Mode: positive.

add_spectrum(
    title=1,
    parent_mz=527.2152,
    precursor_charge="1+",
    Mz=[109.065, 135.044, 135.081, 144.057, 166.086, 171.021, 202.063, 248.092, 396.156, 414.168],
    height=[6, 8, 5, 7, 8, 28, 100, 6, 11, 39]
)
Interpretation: By mass alone: 135.081 C9H11O+, 109.065 C7H9O+. Eluted at 8.3 min.

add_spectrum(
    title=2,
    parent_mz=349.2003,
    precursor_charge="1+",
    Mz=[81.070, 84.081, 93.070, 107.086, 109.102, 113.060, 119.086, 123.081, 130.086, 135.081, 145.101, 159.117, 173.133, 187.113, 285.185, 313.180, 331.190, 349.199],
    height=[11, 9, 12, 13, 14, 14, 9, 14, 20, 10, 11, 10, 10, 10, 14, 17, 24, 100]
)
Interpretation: Precursor loses 2 H2O to 313.180, CH2O2 + H2O to 285.185. By mass alone: 173.133 C13H17+, 159.117 C12H15+, 145.101 C11H13+, 135.081 C9H11O+, 130.086 C6H12NO2+, 123.081 C8H11O+, 119.086 C9H11+, 113.060 C6H9O2+, 109.102 C8H13+, 107.086 C8H11+, 93.070 C7H9+, 84.081 C5H10N+, 81.070 C6H9+. Eluted at 8.6 min.

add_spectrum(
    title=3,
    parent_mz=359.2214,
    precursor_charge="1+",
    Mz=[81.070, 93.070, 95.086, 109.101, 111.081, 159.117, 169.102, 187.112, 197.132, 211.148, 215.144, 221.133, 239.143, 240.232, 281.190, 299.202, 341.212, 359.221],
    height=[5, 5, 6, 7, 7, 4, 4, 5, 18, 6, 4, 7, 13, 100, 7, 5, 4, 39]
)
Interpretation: Composition C22H31O4+; not identified further. Eluted at 8.3 min.

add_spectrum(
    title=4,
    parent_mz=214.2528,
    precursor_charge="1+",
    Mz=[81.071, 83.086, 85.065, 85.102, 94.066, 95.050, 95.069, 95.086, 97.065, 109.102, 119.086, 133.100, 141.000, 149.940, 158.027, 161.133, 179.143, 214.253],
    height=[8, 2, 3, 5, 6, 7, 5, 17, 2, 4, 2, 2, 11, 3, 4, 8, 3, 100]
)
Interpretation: Ion formula probably C14H32N+. Eluted at 8.6 min.

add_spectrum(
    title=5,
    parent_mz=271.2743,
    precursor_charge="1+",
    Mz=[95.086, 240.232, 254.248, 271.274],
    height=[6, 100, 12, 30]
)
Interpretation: Tentatively N-[3-(methylamino)propyl]dodecanamide, CCCCCCCCCCCC(=O)NCCCNC or a related isomer (C16H34N2O, [M+H]+). Eluted at 8.6 min.
Possible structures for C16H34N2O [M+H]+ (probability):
- N-[3-(methylamino)propyl]dodecanamide, CCCCCCCCCCCC(=O)NCCCNC, p=0.66
- something else, p=0.34
Peaks:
- 95.086 = C7H11+
- 240.232 = C15H30NO+ loss of CH5N
- 254.248 = C16H32NO+ loss of NH3
- 271.274 = precursor

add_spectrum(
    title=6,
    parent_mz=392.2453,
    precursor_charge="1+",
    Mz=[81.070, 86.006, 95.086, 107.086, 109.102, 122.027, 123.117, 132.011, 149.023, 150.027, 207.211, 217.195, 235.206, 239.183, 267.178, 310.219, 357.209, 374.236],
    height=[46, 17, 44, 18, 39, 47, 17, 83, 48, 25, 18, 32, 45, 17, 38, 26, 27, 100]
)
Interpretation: Ranked ion formulas (unconfirmed): C19H38NO5S+ (score 0.21, explains 73%). Precursor loses H2O to 374.236, H2O + NH3 to 357.209. By mass alone: 149.023 C8H5O3+, 123.117 C9H15+, 109.102 C8H13+, 107.086 C8H11+, 95.086 C7H11+, 81.070 C6H9+. Eluted at 8.0 min.

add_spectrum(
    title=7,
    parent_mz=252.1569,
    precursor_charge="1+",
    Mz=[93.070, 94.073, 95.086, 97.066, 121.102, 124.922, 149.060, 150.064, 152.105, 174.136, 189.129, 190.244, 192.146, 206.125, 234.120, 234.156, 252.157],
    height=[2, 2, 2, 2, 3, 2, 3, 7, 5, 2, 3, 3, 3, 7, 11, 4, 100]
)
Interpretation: Ion formula probably C12H23NNaO3+. Another ion of the same compound would help confirm this. Eluted at 7.9 min.

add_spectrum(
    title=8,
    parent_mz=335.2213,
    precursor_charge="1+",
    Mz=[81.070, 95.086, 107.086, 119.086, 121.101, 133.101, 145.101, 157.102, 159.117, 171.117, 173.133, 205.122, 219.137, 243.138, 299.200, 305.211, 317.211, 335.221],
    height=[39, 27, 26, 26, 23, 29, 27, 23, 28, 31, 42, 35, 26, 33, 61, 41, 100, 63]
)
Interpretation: C20H31O4+; most likely C20H30O4 as [M+H]+. No structure assigned. Eluted at 7.9 min.
Peaks:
- 81.070 = C6H9+
- 95.086 = C7H11+
- 107.086 = C8H11+
- 119.086 = C9H11+
- 133.101 = C10H13+
- 145.101 = C11H13+
- 157.102 = C12H13+
- 159.117 = C12H15+
- 171.117 = C13H15+
- 173.133 = C13H17+
- 205.122 = C13H17O2+
- 305.211 = C19H29O3+ loss of CH2O
- 317.211 = C20H29O3+ loss of H2O
- 335.221 = precursor

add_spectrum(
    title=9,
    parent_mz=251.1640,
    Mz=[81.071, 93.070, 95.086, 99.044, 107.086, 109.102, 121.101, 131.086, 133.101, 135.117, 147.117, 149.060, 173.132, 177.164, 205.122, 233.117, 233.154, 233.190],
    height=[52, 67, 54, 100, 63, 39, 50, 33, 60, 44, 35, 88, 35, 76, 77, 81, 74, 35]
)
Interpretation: Precursor loses H2O to 233.154, C2H6O to 205.122, C2H2O3 to 177.164. By mass alone: 147.117 C11H15+, 135.117 C10H15+, 133.101 C10H13+, 131.086 C10H11+, 109.102 C8H13+, 107.086 C8H11+, 99.044 C5H7O2+, 95.086 C7H11+, 93.070 C7H9+, 81.071 C6H9+. Eluted at 8.0 min.

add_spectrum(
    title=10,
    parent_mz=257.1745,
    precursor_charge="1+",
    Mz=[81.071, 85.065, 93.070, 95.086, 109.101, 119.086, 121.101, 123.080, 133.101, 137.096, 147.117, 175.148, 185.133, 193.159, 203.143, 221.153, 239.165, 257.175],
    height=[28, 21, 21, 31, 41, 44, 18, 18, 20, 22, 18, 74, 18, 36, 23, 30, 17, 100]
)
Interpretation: A weak lead: FA 14:2;O2, C14H24O4, [M+H]+. Eluted at 8.5 min.
Peaks:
- 81.071 = C6H9+
- 85.065 = C5H9O+
- 93.070 = C7H9+
- 95.086 = C7H11+
- 109.101 = C8H13+
- 119.086 = C9H11+
- 123.080 = C8H11O+
- 133.101 = C10H13+
- 137.096 = C9H13O+
- 147.117 = C11H15+
- 175.148 = C13H19+ loss of CH6O4
- 185.133 = C14H17+ loss of H8O4
- 193.159 = C13H21O+ loss of CH2O2 + H2O
- 203.143 = C14H19O+ loss of 3 H2O
- 221.153 = C14H21O2+ loss of 2 H2O
- 239.165 = C14H23O3+ loss of H2O
- 257.175 = precursor

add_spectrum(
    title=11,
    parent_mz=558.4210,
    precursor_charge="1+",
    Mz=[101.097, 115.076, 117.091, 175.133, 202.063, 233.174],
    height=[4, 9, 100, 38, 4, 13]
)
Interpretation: [M+NH4]+ of C27H56O10; best candidate, uncertain: PPG (9), CC(O)COC(C)COC(C)COC(C)COC(C)COC(C)COC(C)COC(C)COC(C)CO. Eluted at 8.3 min.
Possible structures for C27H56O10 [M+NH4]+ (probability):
- PPG (9), CC(O)COC(C)COC(C)COC(C)COC(C)COC(C)COC(C)COC(C)COC(C)CO, p=0.66
- something else, p=0.34
Peaks:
- 101.097 = C6H13O+
- 115.076 = C6H11O2+
- 117.091 = C6H13O2+
- 175.133 = C9H19O3+

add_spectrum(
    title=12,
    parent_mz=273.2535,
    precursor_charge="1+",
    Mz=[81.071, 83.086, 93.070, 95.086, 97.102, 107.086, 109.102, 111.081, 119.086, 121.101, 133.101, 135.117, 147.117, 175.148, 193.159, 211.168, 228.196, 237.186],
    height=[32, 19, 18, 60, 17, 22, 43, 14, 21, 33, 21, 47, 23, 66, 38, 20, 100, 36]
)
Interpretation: Precursor loses C2H7N to 228.196. By mass alone: 97.102 C7H13+, 83.086 C6H11+. Eluted at 8.2 min.

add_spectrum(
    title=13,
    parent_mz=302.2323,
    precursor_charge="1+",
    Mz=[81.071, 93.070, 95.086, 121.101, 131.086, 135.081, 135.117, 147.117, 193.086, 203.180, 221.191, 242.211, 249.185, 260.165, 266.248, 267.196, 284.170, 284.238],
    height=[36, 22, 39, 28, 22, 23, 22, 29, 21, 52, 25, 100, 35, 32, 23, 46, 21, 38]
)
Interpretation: C16H32NO4+; most likely C16H28O4 as [M+NH4]+. No structure assigned. Eluted at 8.5 min.
Peaks:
- 81.071 = C6H9+
- 93.070 = C7H9+
- 95.086 = C7H11+
- 131.086 = C10H11+
- 135.081 = C9H11O+
- 135.117 = C10H15+
- 147.117 = C11H15+
- 203.180 = C15H23+ loss of CH9NO4
- 221.191 = C15H25O+ loss of CH7NO3
- 267.196 = C16H27O3+ loss of H2O + NH3

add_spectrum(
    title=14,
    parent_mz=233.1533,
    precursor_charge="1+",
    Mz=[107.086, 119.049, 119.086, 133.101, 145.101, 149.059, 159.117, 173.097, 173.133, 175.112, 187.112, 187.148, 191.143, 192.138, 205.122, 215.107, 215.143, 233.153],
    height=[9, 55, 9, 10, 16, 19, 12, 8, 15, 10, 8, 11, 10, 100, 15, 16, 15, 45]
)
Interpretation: Composition C15H21O2+; not identified further. Eluted at 8.1 min.
Peaks:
- 107.086 = C8H11+
- 119.049 = C8H7O+
- 119.086 = C9H11+
- 133.101 = C10H13+
- 145.101 = C11H13+ loss of C4H8O2
- 149.059 = C9H9O2+ loss of C6H12
- 159.117 = C12H15+ loss of C3H6O2
- 173.097 = C12H13O+ loss of C3H8O
- 173.133 = C13H17+ loss of C2H4O2
- 175.112 = C12H15O+ loss of C3H6O
- 187.112 = C13H15O+ loss of C2H6O
- 187.148 = C14H19+ loss of CH2O2
- 191.143 = C13H19O+ loss of C2H2O
- 205.122 = C13H17O2+ loss of C2H4
- 215.143 = C15H19O+ loss of H2O
- 233.153 = precursor

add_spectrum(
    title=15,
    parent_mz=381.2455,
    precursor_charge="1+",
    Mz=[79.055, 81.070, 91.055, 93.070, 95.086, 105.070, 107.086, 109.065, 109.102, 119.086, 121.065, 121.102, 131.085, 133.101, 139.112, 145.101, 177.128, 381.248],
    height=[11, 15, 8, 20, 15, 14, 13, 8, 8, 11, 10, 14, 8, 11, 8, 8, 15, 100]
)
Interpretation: Ranked ion formulas (unconfirmed): C22H37O3S+ (score 0.54, explains 100%). Under C22H37O3S+: main product ions: 177.128 C12H17O+, 145.101 C11H13+, 139.112 C9H15O+, 133.101 C10H13+, 131.085 C10H11+, 121.065 C8H9O+, 119.086 C9H11+, 109.102 C8H13+, 109.065 C7H9O+, 107.086 C8H11+, 105.070 C8H9+, 95.086 C7H11+, 93.070 C7H9+, 91.055 C7H7+, 81.070 C6H9+, 79.055 C6H7+. Eluted at 8.1 min.

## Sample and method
Source given for the study: environmental samples
MS platform: Q Exactive
Preparation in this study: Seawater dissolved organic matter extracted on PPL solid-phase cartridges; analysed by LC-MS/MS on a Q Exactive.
Run details: material: seawater dissolved organic matter (PPL extract); extract: PPL solid phase extraction; setting: coastal survey (MBHUI)
Project: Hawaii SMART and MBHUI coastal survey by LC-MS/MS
